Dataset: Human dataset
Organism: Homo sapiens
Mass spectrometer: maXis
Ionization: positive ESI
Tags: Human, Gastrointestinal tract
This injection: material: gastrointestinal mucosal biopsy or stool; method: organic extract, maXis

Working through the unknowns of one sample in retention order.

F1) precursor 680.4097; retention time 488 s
95.088 : 48
110.106 : 46
155.107 : 130 C9H15O2+
184.073 : 999
196.093 : 45
229.146 : 77
242.138 : 56 C12H20NO4+
252.144 : 47 C10H22NO6+
341.305 : 106 C21H41O3+
494.466 : 45
495.403 : 592 C30H55O5+
496.409 : 114
497.405 : 46
678.465 : 117
Result: Tentatively the lipid PS 27:1;O (C33H62NO11P, [M+H]+). Estimated probability 0.63.

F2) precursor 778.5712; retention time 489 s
146.981 : 401
183.115 : 194
184.074 : 999
264.271 : 152
307.299 : 165 C21H39O+
339.290 : 218 C21H39O3+
385.273 : 203
387.287 : 695 C25H39O3+
392.285 : 163
497.294 : 175
577.517 : 269 C37H69O4+
599.499 : 234
723.491 : 298
723.525 : 194 C42H76O7P+ loss of C3H5N
Result: Best ion formula, uncertain: C45H81NO7P+. Class: Glycerophospholipids. Estimated probability 0.85.

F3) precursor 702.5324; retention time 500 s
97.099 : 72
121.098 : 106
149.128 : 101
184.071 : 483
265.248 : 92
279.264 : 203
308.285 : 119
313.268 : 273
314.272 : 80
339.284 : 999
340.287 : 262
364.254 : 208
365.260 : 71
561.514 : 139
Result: Losses from the precursor: C2H8NO4P to 561.514. Formula: undetermined. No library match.

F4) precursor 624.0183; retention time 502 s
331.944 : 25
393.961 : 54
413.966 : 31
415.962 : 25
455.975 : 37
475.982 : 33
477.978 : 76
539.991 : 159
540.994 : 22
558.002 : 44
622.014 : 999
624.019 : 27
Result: Likely inorganic or metal-containing ion. Estimated probability 0.80.

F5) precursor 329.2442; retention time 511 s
91.054 : 509 C7H7+
93.070 : 468 C7H9+
105.069 : 524 C8H9+
119.085 : 476 C9H11+
131.084 : 999 C10H11+
133.101 : 639 C10H13+
145.099 : 750
147.115 : 828 C11H15+
159.115 : 816
161.130 : 645
175.146 : 606 C13H19+
187.147 : 561 C14H19+
201.161 : 600
329.245 : 506 precursor
Result: The ion is C22H33O2+. A better scan would help confirm this. Estimated probability 0.98.

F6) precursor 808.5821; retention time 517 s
146.982 : 999 C2H5NaO4P+
147.985 : 20
184.073 : 321
465.236 : 39
603.533 : 254
604.534 : 106
605.541 : 29
625.515 : 581
626.518 : 258
627.522 : 60
749.507 : 434 C41H75NaO8P+ loss of C3H9N
750.510 : 205
751.516 : 46
808.581 : 723 precursor
Result: The ion is C44H84NNaO8P+. Class: Glycerophospholipids. Estimated probability 0.95.

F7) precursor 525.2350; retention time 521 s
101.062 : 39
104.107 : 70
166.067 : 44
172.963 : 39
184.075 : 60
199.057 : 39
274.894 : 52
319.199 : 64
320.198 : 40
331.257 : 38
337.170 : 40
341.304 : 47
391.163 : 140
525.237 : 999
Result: Fragments with one fitting formula: 104.107 C5H14NO+. Possible markers: 104.107 (choline). Formula: undetermined. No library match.

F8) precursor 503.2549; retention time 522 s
119.086 : 143 C9H11+
133.065 : 295 C9H9O+
171.118 : 250 C13H15+
175.016 : 620
227.047 : 637
228.045 : 101
231.077 : 126 C10H16O4P+
257.058 : 239
258.056 : 107
283.109 : 368 C14H20O4P+
313.120 : 999 C15H22O5P+
314.123 : 188
447.193 : 323 C24H32O6P+ loss of C4H8
448.201 : 116
Result: Best ion formula, uncertain: C28H40O6P+. Estimated probability 0.52.

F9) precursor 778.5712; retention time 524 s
105.070 : 147 C8H9+
146.982 : 238
184.075 : 999
307.298 : 142 C21H39O+
339.290 : 160 C21H39O3+
361.280 : 150
385.278 : 127
387.289 : 804 C25H39O3+
388.295 : 253
389.303 : 207 C25H41O3+
392.289 : 133 C20H43NO4P+
577.519 : 140 C37H69O4+
601.517 : 137 C39H69O4+
723.491 : 147
Result: Best ion formula, uncertain: C45H81NO7P+. Class: Glycerophospholipids. Estimated probability 0.89.

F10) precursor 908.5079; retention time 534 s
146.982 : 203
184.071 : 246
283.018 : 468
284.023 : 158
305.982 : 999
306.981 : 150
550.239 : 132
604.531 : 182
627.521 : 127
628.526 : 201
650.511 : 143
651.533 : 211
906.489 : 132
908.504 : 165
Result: Formula: undetermined. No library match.

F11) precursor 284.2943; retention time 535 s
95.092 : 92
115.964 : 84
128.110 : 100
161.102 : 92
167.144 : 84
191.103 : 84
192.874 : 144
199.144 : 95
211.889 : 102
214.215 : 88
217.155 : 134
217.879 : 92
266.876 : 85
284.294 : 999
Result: Best ion formula, uncertain: C18H38NO+.

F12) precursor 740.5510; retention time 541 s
133.098 : 164
146.982 : 319 C2H5NaO4P+
184.075 : 639
185.078 : 151
189.160 : 162
263.238 : 210 C18H31O+
264.263 : 225 C16H35NNa+
265.250 : 191
267.264 : 213
279.269 : 294 C19H35O+
535.502 : 151
603.534 : 999
681.478 : 434 C37H71NaO7P+ loss of C3H9N
740.548 : 357 precursor
Result: Best ion formula, uncertain: C40H80NNaO7P+. This ion alone may not settle the call. Estimated probability 0.54.

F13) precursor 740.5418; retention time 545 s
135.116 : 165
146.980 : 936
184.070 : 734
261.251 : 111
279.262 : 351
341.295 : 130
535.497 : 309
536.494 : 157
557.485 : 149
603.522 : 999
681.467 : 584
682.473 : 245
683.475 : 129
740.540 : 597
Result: Losses from the precursor: C3H9N to 681.467. Fragments with one fitting formula: 135.116 C10H15+. Formula: undetermined. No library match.

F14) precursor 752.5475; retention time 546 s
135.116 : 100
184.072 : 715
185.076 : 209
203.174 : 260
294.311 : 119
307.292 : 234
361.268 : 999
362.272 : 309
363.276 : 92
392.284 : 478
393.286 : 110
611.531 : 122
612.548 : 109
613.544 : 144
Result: Losses from the precursor: C2H8NO4P to 611.531. Fragments with one fitting formula: 135.116 C10H15+. Formula: undetermined. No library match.

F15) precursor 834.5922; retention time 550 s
125.003 : 62
146.981 : 321
184.073 : 999
185.076 : 102
341.304 : 86 C21H41O3+
649.515 : 139
651.534 : 129
652.538 : 60
652.589 : 88
653.539 : 100
773.497 : 155
774.507 : 77
775.514 : 98
834.592 : 213 precursor
Result: Tentatively the lipid PC 40:6 (C48H84NO8P, [M+H]+). Estimated probability 0.66.

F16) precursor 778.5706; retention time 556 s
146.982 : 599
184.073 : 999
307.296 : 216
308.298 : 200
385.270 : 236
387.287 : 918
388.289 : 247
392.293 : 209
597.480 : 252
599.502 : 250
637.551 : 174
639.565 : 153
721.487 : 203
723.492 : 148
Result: Losses from the precursor: C2H8NO4P to 637.551. Formula: undetermined. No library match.

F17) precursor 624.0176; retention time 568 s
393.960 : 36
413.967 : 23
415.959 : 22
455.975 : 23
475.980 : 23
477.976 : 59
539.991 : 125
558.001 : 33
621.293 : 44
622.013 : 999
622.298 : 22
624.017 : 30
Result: Likely inorganic or metal-containing ion. Estimated probability 0.80.

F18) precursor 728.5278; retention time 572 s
107.082 : 47
263.225 : 74
294.303 : 65
306.268 : 48
307.284 : 122
312.309 : 53
337.259 : 999 C17H37O6+
338.263 : 259
339.275 : 329
340.277 : 101
392.274 : 178 C21H39NNaO4+
393.278 : 69
587.518 : 97 C35H71O6+
588.517 : 50 C34H70NO6+
Result: Tentatively the lipid HexCer 32:0;O4 (C38H75NO10, [M+Na]+). This ion alone may not settle the call. Estimated probability 0.69.

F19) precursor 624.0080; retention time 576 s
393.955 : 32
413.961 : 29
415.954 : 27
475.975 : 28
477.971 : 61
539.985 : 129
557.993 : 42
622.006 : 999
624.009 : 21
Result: Likely inorganic or metal-containing ion. Estimated probability 0.80.

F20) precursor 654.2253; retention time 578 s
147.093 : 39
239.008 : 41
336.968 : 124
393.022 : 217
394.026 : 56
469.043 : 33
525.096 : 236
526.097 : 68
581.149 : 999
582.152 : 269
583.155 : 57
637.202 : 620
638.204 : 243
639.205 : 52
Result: Losses from the precursor: NH3 to 637.202. Candidate ion formulas, none certain: C36H36N3O7S+ (score 0.16, explains 95%); C30H35F3N3O10+ (score 0.09, explains 95%). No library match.

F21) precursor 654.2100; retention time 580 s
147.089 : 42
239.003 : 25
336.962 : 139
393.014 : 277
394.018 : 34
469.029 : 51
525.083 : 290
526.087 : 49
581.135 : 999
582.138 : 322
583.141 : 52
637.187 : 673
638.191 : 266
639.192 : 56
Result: Candidate ion formulas, none certain: C32H36N3O10S+ (score 0.41, explains 94%). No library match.

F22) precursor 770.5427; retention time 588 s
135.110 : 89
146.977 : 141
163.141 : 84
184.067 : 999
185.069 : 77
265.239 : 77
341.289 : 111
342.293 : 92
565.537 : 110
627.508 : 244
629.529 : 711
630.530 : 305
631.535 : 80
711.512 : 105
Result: Formula: undetermined. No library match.

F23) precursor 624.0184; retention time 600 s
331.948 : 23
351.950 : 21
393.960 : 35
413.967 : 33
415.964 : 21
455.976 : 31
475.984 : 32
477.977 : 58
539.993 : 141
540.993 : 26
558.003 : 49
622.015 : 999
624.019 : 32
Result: Likely inorganic or metal-containing ion. Estimated probability 0.80.

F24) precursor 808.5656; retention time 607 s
146.979 : 999
184.070 : 700
185.073 : 38
465.227 : 55 C21H38O9P+
603.521 : 259
604.526 : 114
605.526 : 28
625.502 : 639 C37H69O7+
626.507 : 217
627.510 : 71
749.493 : 476 C39H74O11P+ loss of C3H9N
750.498 : 203
751.499 : 60
808.565 : 696 precursor
Result: Best ion formula, uncertain: C42H83NO11P+. A better scan would help confirm this. Estimated probability 0.67.
Candidates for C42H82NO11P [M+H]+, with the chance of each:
- CCCCCCCCCCCCCCCC(=O)OCC(COP(=O)([O-])OCC[N+](C)(C)C)OC(=O)CCCCCCCC1OOC(CCCCCCCC)O1, p=28%
- other, p=72%

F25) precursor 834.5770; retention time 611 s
146.979 : 999
184.069 : 841
629.533 : 297 C37H73O7+
630.542 : 122 C40H72NO4+
649.499 : 202 C39H69O7+
651.514 : 607
652.517 : 218
653.526 : 125 C39H74O5P+
775.504 : 348 C41H76O11P+ loss of C3H9N
776.508 : 261 C40H75NO11P+ loss of C4H10
777.508 : 93
777.569 : 86
832.561 : 189
834.578 : 615 precursor
Result: Tentatively the lipid PC 36:2;O3 (C44H84NO11P, [M+H]+). A better scan would help confirm this. Estimated probability 0.62.

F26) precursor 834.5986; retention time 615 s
146.983 : 890 C4H4O4P+
184.074 : 999
185.075 : 173
629.550 : 255 C41H73O4+
649.512 : 286
651.533 : 503
652.537 : 350 C39H75NO4P+
653.544 : 194
773.514 : 153
775.530 : 409 C45H76O8P+ loss of C3H9N
776.530 : 262
776.583 : 160
832.577 : 212
834.602 : 639 precursor
Result: Tentatively the lipid PC 40:6 (C48H84NO8P, [M+H]+). A better scan would help confirm this. Estimated probability 0.67.

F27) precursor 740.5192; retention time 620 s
91.049 : 106
146.976 : 332
184.065 : 999
239.225 : 89
264.253 : 105
306.264 : 93 C16H36NO4+
536.485 : 111 C37H62NO+
537.501 : 270 C38H65O+
601.496 : 105 C35H70O5P+
603.506 : 833
681.449 : 347 C38H66O8P+ loss of C3H9N
682.456 : 87
683.471 : 372
740.521 : 257 precursor
Result: Likely formula C41H74NO8P ([M+H]+, ion C41H75NO8P+). A better scan would help confirm this. Estimated probability 0.71.

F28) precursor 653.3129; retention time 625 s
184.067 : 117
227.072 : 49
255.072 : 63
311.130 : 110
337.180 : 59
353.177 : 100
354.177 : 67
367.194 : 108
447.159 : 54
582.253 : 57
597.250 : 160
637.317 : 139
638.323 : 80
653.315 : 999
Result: Losses from the precursor: C4H8 to 597.250. Formula: undetermined. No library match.

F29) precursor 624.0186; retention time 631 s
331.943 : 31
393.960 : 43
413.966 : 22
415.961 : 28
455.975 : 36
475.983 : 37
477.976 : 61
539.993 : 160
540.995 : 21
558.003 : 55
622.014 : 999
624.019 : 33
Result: Likely inorganic or metal-containing ion. Estimated probability 0.80.
